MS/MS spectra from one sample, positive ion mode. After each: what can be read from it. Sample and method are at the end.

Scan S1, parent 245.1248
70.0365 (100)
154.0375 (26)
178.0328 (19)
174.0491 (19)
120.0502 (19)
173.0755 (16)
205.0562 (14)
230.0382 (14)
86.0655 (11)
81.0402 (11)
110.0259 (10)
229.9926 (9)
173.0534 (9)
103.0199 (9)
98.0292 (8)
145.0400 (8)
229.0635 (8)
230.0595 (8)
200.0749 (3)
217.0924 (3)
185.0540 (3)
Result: Tentative composition C14H17N2O2+. A better scan would help confirm this. Some main peaks are unassigned, so the spectrum may be mixed. tR 79 s.

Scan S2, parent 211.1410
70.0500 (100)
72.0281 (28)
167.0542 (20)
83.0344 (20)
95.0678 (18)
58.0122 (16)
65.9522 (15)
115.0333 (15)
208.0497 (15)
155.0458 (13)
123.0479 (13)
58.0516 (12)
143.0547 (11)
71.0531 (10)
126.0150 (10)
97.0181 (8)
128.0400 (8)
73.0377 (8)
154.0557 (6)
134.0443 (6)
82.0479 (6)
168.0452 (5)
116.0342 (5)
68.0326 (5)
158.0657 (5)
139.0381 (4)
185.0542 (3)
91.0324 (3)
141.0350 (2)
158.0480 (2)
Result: Tentative composition C11H19N2O2+. A better scan would help confirm this. Some main peaks are unassigned, so the spectrum may be mixed. tR 76 s.

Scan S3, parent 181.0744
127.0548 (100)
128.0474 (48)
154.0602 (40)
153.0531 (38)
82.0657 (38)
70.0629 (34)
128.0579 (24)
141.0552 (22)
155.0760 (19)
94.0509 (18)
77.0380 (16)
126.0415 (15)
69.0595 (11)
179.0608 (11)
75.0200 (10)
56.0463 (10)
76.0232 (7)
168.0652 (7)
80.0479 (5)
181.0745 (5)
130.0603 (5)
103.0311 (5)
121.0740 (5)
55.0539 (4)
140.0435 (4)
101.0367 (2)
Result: Tentatively 1,10-Phenanthroline, c1cnc2c(c1)ccc1cccnc12 (C12H8N2, [M+H]+). tR 64 s.

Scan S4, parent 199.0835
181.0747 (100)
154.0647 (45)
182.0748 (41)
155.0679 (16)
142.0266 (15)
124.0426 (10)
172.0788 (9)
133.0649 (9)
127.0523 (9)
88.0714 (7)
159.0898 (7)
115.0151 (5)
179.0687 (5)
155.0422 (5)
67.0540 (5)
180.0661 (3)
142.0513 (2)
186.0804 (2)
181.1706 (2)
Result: Likely formula C12H10N2O ([M+H]+, ion C12H11N2O+). tR 65 s.
Candidates for C12H10N2O [M+H]+, with the chance of each: 4-Nitrosodiphenylamine, O=Nc1ccc(Nc2ccccc2)cc1, p=0.22; none of these, p=0.78
Fragment ions: 181.0747 C12H9N2+ loss of H2O; 154.0647 C11H8N+ loss of CH3NO; 133.0649 C9H9O+ loss of C3H2N2; 127.0523 C10H7+ loss of C2H4N2O; 67.0540 C5H7+ loss of C7H4N2O

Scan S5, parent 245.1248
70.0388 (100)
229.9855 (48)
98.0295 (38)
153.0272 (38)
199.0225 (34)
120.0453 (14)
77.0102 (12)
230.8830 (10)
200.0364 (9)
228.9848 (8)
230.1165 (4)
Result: Tentative composition C14H17N2O2+. A better scan would help confirm this. tR 79 s.

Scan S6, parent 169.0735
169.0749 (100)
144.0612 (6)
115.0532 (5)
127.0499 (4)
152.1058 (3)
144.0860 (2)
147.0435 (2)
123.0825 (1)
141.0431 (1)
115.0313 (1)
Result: Ion formula C11H9N2+; adduct and structure open. A better scan would help confirm this. tR 67 s.

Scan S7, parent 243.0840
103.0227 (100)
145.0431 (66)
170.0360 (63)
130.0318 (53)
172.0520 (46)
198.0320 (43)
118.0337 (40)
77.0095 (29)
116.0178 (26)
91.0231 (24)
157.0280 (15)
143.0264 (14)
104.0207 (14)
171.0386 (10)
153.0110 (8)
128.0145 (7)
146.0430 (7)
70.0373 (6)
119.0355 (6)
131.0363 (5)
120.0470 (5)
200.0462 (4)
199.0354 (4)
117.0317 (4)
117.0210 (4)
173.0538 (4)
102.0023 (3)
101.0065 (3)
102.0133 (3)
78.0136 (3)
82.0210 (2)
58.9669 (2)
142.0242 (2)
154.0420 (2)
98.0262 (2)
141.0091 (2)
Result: Ion formula C12H11N4O2+; adduct and structure open. A better scan would help confirm this. Some main peaks are unassigned, so the spectrum may be mixed. tR 79 s.

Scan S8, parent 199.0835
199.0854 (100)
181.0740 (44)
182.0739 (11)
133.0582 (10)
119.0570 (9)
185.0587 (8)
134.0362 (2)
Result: Losses from the precursor: H2O to 181.0740. Tentative formulas, best first: C5H16N2O4P+ 0.55. Top candidate: [M+H]+ of C5H15N2O4P. tR 65 s.

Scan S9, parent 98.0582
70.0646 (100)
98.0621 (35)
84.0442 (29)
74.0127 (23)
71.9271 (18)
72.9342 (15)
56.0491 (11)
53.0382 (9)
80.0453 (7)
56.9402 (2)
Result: Tentative composition C5H8NO+. tR 75 s.
Fragment ions: 84.0442 C4H6NO+ loss of CH2; 70.0646 C4H8N+ loss of CO; 56.0491 C3H6N+ loss of C2H2O; 53.0382 C4H5+ loss of CH3NO

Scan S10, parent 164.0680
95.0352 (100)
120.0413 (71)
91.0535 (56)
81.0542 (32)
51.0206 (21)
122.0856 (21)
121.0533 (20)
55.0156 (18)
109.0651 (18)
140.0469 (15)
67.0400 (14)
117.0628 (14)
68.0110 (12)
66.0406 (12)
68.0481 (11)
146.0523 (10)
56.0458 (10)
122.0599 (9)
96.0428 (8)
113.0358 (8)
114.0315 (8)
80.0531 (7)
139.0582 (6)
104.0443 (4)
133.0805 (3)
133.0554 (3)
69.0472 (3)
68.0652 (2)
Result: Tentative composition C7H11NNaO2+. Another ion of the same compound would help confirm this. tR 69 s.
Fragment ions: 122.0599 C7H8NO+ loss of H3NaO; 120.0413 C5H7NNaO+ loss of C2H4O; 109.0651 C7H9O+ loss of H2NNaO; 91.0535 C7H7+ loss of H4NNaO2; 68.0110 CH3NNaO+ loss of C6H8O; 55.0156 CH4NaO+ loss of C6H7NO

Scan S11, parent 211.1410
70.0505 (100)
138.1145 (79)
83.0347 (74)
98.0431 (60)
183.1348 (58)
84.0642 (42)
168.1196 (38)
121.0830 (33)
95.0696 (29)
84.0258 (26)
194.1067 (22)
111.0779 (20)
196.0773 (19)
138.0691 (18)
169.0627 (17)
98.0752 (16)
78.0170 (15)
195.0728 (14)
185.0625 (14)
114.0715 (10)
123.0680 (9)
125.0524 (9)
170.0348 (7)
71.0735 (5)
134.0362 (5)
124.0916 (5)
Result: Tentative composition C11H19N2O2+. A better scan would help confirm this. Some main peaks are unassigned, so the spectrum may be mixed. tR 76 s.

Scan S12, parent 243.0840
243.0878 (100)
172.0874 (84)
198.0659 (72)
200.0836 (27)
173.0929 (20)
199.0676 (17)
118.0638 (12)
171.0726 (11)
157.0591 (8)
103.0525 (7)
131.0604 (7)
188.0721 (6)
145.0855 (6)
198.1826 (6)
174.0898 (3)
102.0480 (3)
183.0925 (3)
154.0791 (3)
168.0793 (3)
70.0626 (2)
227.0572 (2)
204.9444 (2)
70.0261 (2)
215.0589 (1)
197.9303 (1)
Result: Tentatively lumichrome, Cc1cc2nc3[nH]c(=O)[nH]c(=O)c3nc2cc1C (C12H10N4O2, [M+H]+). A better scan would help confirm this. tR 80 s.
Candidates for C12H10N4O2 [M+H]+, with the chance of each: lumichrome, Cc1cc2nc3[nH]c(=O)[nH]c(=O)c3nc2cc1C, p=0.64; 6,9-dimethyl-1H-benzo[g]pteridine-2,4-dione, Cc1ccc(C)c2nc3c(=O)[nH]c(=O)[nH]c3nc12, p=0.03; none of these, p=0.33
Fragment ions: 243.0878 precursor; 198.0659 C11H8N3O+ loss of CH3NO; 172.0874 C10H10N3+ loss of C2HNO2; 131.0604 C8H7N2+ loss of C4H4N2O2; 118.0638 C8H8N+ loss of C4H3N3O2; 103.0525 C8H7+ loss of C4H4N4O2

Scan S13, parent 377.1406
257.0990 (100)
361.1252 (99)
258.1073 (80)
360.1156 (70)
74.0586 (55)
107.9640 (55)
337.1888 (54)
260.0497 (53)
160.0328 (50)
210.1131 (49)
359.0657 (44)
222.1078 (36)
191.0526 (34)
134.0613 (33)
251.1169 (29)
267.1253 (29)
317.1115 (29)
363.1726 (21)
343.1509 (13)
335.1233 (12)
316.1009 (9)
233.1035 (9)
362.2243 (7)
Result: Tentatively Riboflavin, Cc1cc2nc3c(=O)[nH]c(=O)nc-3n(CC(O)C(O)C(O)CO)c2cc1C (C17H20N4O6, [M+H]+). A better scan would help confirm this. tR 74 s.
Candidates for C17H20N4O6 [M+H]+, with the chance of each: Riboflavin, Cc1cc2nc3c(=O)[nH]c(=O)nc-3n(CC(O)C(O)C(O)CO)c2cc1C, p=0.54; Cc1cc(CC(O)C(O)C(O)CO)c2nc3[nH]c(=O)[nH]c(=O)c3nc2c1C, p=0.03; none of these, p=0.43
Fragment ions: 360.1156 C17H18N3O6+ loss of NH3; 335.1233 C16H19N2O6+ loss of CH2N2; 317.1115 C16H17N2O5+ loss of CH4N2O; 267.1253 C15H15N4O+ loss of C2H6O5; 258.1073 C10H16N3O5+ loss of C7H5NO; 251.1169 C16H15N2O+ loss of CH6N2O5; 222.1078 C7H16N3O5+ loss of C10H5NO; 210.1131 C11H16NO3+ loss of C6H5N3O3

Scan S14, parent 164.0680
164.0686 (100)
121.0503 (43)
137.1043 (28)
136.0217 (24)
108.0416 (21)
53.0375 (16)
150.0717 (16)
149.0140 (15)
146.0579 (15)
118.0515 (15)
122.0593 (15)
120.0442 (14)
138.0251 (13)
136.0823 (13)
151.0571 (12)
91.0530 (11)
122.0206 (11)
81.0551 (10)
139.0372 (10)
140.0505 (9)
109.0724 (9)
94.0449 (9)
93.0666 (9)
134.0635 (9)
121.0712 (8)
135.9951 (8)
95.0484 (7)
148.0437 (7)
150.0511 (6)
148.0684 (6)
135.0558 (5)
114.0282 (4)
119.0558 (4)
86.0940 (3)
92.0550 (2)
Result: Tentative composition C7H11NNaO2+. Another ion of the same compound would help confirm this. tR 69 s.

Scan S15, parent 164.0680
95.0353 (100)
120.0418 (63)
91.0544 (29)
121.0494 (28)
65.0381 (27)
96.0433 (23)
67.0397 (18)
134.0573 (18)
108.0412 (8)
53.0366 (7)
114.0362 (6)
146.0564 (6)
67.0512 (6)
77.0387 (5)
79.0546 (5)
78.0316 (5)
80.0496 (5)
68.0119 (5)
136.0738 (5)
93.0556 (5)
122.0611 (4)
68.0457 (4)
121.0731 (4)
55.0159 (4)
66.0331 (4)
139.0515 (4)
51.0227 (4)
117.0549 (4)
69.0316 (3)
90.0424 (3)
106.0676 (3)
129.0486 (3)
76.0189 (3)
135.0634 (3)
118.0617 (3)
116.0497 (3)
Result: Tentative composition C7H11NNaO2+. Another ion of the same compound would help confirm this. tR 67 s.
Fragment ions: 146.0564 C7H9NNaO+ loss of H2O; 136.0738 C6H11NNaO+ loss of CO; 134.0573 C6H9NNaO+ loss of CH2O; 122.0611 C7H8NO+ loss of H3NaO; 120.0418 C5H7NNaO+ loss of C2H4O; 108.0412 C4H7NNaO+ loss of C3H4O; 91.0544 C7H7+ loss of H4NNaO2; 80.0496 C5H6N+ loss of C2H5NaO2; 79.0546 C6H7+ loss of CH4NNaO2; 78.0316 C3H5NNa+ loss of C4H6O2; 77.0387 C6H5+ loss of CH6NNaO2; 66.0331 C4H4N+ loss of C3H7NaO2; 65.0381 C5H5+ loss of C2H6NNaO2; 55.0159 CH4NaO+ loss of C6H7NO

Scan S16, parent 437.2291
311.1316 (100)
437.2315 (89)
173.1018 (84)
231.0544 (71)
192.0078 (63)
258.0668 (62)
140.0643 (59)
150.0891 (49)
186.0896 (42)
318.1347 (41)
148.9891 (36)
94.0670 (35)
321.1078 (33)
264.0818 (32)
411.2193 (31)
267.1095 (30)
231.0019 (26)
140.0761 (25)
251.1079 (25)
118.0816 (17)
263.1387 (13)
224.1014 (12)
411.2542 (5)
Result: Tentative composition C18H38NaO10+. Another ion of the same compound would help confirm this. Some main peaks are unassigned, so the spectrum may be mixed. tR 63 s.

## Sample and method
Sample origin: Antarctic bacteria
Mass spectrometer: Agilent QTOF
Treatment: sodium nitroprusside (SNP)
Medium: R2YE
Dataset: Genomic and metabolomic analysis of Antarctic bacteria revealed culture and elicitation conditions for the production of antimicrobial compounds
Tags: Metabolome, Antarctic, Bacteria
